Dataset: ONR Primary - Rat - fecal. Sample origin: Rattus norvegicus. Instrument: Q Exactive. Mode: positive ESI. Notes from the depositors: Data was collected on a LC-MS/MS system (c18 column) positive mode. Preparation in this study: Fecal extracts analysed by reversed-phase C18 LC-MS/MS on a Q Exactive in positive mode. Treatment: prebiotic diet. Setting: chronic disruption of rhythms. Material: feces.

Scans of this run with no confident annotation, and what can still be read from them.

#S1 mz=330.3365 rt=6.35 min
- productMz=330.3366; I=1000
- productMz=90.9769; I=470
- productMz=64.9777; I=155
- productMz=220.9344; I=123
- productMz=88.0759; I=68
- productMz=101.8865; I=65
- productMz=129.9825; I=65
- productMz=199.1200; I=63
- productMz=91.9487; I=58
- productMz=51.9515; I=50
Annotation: Ion formula probably C20H44NO2+. This scan alone may not settle the call.

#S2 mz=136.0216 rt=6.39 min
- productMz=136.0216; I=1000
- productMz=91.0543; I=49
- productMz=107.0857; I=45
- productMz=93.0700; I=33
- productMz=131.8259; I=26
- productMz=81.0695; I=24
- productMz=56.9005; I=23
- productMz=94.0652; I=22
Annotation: Ion formula probably C7H6NS+.

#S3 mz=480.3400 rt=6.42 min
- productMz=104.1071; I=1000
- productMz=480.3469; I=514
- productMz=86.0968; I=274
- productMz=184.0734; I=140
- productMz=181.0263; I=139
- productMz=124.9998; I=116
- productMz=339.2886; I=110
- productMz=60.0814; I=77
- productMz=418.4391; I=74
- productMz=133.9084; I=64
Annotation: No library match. No formula scored well. Small ions: 104.1071 C5H14NO+, 86.0968 C5H12N+, 60.0814 C3H10N+.
